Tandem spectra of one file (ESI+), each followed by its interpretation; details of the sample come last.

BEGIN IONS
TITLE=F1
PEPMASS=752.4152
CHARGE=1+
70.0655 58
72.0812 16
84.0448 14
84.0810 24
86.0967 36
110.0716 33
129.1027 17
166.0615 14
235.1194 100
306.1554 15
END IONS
Small ions: 129.1027 C6H13N2O+, 110.0716 C5H8N3+, 86.0967 C5H12N+, 84.0810 C5H10N+, 84.0448 C4H6NO+, 72.0812 C4H10N+, 70.0655 C4H8N+. Commonly read as 110.0716 (histidine immonium), 86.0967 (leucine or isoleucine immonium), 84.0810 (lysine or pipecolate immonium), though other structures fit. Formula: undetermined. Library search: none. tR 170 s.

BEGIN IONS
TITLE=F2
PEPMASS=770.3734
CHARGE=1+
70.0655 100 C4H8N+
84.0810 14 C5H10N+
86.0968 26 C5H12N+
120.0810 69 C8H10N+
171.1132 25 C8H15N2O2+
191.1182 17 C11H15N2O+
199.1081 29 C9H15N2O3+
219.1136 22 C12H15N2O2+
288.1343 26 C15H18N3O3+
318.1670 48
END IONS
Likely formula C37H51N7O11 ([M+H]+, ion C37H52N7O11+). Class: Carboxylic acids and derivatives. (p = 0.89). tR 176 s.
Structure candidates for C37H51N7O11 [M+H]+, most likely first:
- 0.19 CC(NC(=O)C(N)Cc1ccccc1)C(=O)NC(CO)C(=O)NC(Cc1ccccc1)C(=O)N1CCCC1C(=O)NC(C(=O)NC(C(=O)O)C(C)O)C(C)O (in silico)
- 0.81 not listed

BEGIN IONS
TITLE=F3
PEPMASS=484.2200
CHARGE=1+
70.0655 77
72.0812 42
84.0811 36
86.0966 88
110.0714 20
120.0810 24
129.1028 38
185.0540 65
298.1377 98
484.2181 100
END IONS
Small ions: 129.1028 C6H13N2O+, 120.0810 C8H10N+, 110.0714 C5H8N3+, 86.0966 C5H12N+, 84.0811 C5H10N+, 72.0812 C4H10N+, 70.0655 C4H8N+. Commonly read as 120.0810 (phenylalanine immonium), 110.0714 (histidine immonium), 86.0966 (leucine or isoleucine immonium), though other structures fit. Formula: undetermined. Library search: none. tR 181 s.

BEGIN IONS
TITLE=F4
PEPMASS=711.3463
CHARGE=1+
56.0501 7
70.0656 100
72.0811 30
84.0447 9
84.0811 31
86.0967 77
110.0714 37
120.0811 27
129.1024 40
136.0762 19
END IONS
Small ions: 136.0762 C8H10NO+, 129.1024 C6H13N2O+, 120.0811 C8H10N+, 110.0714 C5H8N3+, 86.0967 C5H12N+, 84.0811 C5H10N+, 84.0447 C4H6NO+, 72.0811 C4H10N+, 70.0656 C4H8N+, 56.0501 C3H6N+. Commonly read as 136.0762 (tyrosine immonium), 120.0811 (phenylalanine immonium), 110.0714 (histidine immonium), though other structures fit. Formula: undetermined. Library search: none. tR 187 s.

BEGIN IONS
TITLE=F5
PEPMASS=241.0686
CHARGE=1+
50.9792 4
66.9683 4
159.0658 37 C7H11O4+ loss of C2H3NaO2
181.0476 100 C7H10NaO4+ loss of C2H4O2
186.7850 5
241.0692 58 C9H14NaO6+ precursor
END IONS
Likely triacetin, CC(=O)OCC(COC(C)=O)OC(C)=O or a close isomer (C9H14O6, [M+Na]+). (p = 0.81). tR 188 s.
Structure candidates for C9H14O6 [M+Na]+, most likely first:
- 0.44 triacetin, CC(=O)OCC(COC(C)=O)OC(C)=O
- 0.05 dimethyl 3-acetyloxypentanedioate, COC(=O)CC(CC(=O)OC)OC(C)=O
- 0.51 not listed

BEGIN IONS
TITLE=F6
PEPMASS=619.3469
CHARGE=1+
70.0656 100 C4H8N+
72.0812 19 C4H10N+
86.0967 47 C5H12N+
120.0810 41 C8H10N+
167.0818 27 C8H11N2O2+
185.0925 28 C8H13N2O3+
217.1341 28 C13H17N2O+
245.1286 23 C14H17N2O2+
314.1501 24 C17H20N3O3+
332.1607 17 C17H22N3O4+
END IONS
Likely formula C30H46N6O8 ([M+H]+, ion C30H47N6O8+). (p = 0.75). tR 189 s.
Structure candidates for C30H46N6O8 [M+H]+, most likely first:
- 0.10 CC(C)CC(NC(=O)C(CO)NC(=O)C1CCCN1C(=O)C(N)Cc1ccccc1)C(=O)NC(C(=O)NCC(=O)O)C(C)C (in silico)
- 0.03 CCC(C)C(NC(=O)C(CO)NC(=O)C1CCCN1C(=O)C(N)Cc1ccccc1)C(=O)NC(C(=O)NCC(=O)O)C(C)C (in silico)
- 0.87 not listed

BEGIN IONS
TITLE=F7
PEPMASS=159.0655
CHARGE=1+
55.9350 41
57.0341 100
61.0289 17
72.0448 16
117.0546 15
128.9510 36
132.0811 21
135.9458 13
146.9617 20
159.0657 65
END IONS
Ion formula probably C7H11O4+. Possibly formed in the source. tR 189 s.

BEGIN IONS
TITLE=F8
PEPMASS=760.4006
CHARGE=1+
70.0656 47 C4H8N+
72.0812 100 C4H10N+
86.0967 95 C5H12N+
120.0812 21 C8H10N+
143.0819 22 C6H11N2O2+
159.0921 77 C10H11N2+
211.1443 25 C11H19N2O2+
245.0923 40 C13H13N2O3+
262.1207 24
400.2205 21
END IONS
Likely formula C35H53N9O10 ([M+H]+, ion C35H54N9O10+). Class: Polypeptides. (p = 0.77). tR 189 s.

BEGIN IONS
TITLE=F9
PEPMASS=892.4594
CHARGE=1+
70.0656 100 C4H8N+
72.0812 32 C4H10N+
86.0966 22 C5H12N+
110.0715 30 C5H8N3+
125.0714 45 C6H9N2O+
136.0764 47 C8H10NO+
159.0919 33 C10H11N2+
171.1498 22 C9H19N2O+
256.1469 50 C17H20O2+•
284.1404 46 C16H18N3O2+
END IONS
Tentatively CC(C)C(N)C(=O)NC(C(=O)NC(Cc1ccc(O)cc1)C(=O)N1CCCC1C(=O)NC(Cc1c[nH]c2ccccc12)C(=O)NC(C(=O)NC(CCC(N)=O)C(=O)O)C(C)O)C(C)C or a related isomer (C44H61N9O11, [M+H]+). (p = 0.59). tR 190 s.
Structure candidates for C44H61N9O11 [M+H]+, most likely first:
- 0.59 CC(C)C(N)C(=O)NC(C(=O)NC(Cc1ccc(O)cc1)C(=O)N1CCCC1C(=O)NC(Cc1c[nH]c2ccccc12)C(=O)NC(C(=O)NC(CCC(N)=O)C(=O)O)C(C)O)C(C)C
- 0.41 not listed

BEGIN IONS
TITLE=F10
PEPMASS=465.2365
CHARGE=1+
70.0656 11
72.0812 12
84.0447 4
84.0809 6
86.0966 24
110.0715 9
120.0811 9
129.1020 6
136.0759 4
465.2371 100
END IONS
Small ions: 136.0759 C8H10NO+, 120.0811 C8H10N+, 110.0715 C5H8N3+, 86.0966 C5H12N+, 84.0809 C5H10N+, 84.0447 C4H6NO+, 72.0812 C4H10N+, 70.0656 C4H8N+. Commonly read as 136.0759 (tyrosine immonium), 120.0811 (phenylalanine immonium), 110.0715 (histidine immonium), though other structures fit. Formula: undetermined. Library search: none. tR 193 s.

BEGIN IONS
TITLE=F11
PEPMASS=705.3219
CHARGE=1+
70.0655 90 C4H8N+
72.0812 60 C4H10N+
84.0446 27 C4H6NO+
84.0810 37 C5H10N+
86.0966 100 C5H12N+
110.0716 40 C5H8N3+
120.0811 32 C8H10N+
129.1021 42 C6H13N2O+
136.0759 26 C8H10NO+
705.3213 12 C31H50KN6O10+ precursor
END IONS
Ion formula probably C31H50KN6O10+. This ion alone may not settle the call. (p = 0.68). tR 195 s.

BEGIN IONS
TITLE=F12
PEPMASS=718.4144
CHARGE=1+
70.0655 88 C4H8N+
72.0811 36 C4H10N+
86.0966 100 C5H12N+
120.0809 38 C8H10N+
157.0975 24 C7H13N2O2+
167.0817 81 C8H11N2O2+
185.0924 74 C8H13N2O3+
280.1656 58 C14H22N3O3+
298.1758 39 C14H24N3O4+
472.2772 34 C21H38N5O7+
END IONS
Likely formula C35H55N7O9 ([M+H]+, ion C35H56N7O9+). (p = 0.73). tR 196 s.

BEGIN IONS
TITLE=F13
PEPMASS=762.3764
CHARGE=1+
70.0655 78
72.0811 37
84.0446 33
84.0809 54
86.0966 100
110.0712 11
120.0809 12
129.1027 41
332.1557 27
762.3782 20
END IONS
Small ions: 129.1027 C6H13N2O+, 120.0809 C8H10N+, 110.0712 C5H8N3+, 86.0966 C5H12N+, 84.0809 C5H10N+, 84.0446 C4H6NO+, 72.0811 C4H10N+, 70.0655 C4H8N+. Commonly read as 86.0966 (leucine or isoleucine immonium), 84.0809 (lysine or pipecolate immonium), 84.0446 (glutamate or glutamine fragment), though other structures fit. Formula: undetermined. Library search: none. tR 196 s.

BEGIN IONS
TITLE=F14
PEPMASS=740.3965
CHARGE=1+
70.0656 76 C4H8N+
72.0812 31 C4H10N+
84.0808 55 C5H10N+
86.0966 99 C5H12N+
120.0808 24 C8H10N+
129.1024 45 C6H13N2O+
425.2171 23
538.2985 20
637.3673 13
740.3979 100 C35H55N7NaO9+ precursor
END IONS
Ion formula probably C35H55N7NaO9+. This ion alone may not settle the call. (p = 0.72). tR 197 s.

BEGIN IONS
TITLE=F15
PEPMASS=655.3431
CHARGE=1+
70.0656 9 C4H8N+
86.0966 10 C5H12N+
324.1893 17
326.1480 7 C16H21N3NaO3+
439.2333 7
465.2314 5 C20H34N4NaO7+ loss of C11H14N2O
506.2609 7
508.2743 12 C22H39N5NaO7+ loss of C9H9NO
637.3345 7 C31H46N6NaO7+ loss of H2O
655.3438 100 C31H48N6NaO8+ precursor
END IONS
Likely formula C31H48N6O8 ([M+Na]+, ion C31H48N6NaO8+). This ion alone may not settle the call. (p = 0.86). tR 202 s.

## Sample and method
Species: Mus musculus
Acquired on: Q Exactive
Sample: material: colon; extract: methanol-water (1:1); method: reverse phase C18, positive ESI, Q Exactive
Project: ABX 3D Mouse Plates 1-16
Accession: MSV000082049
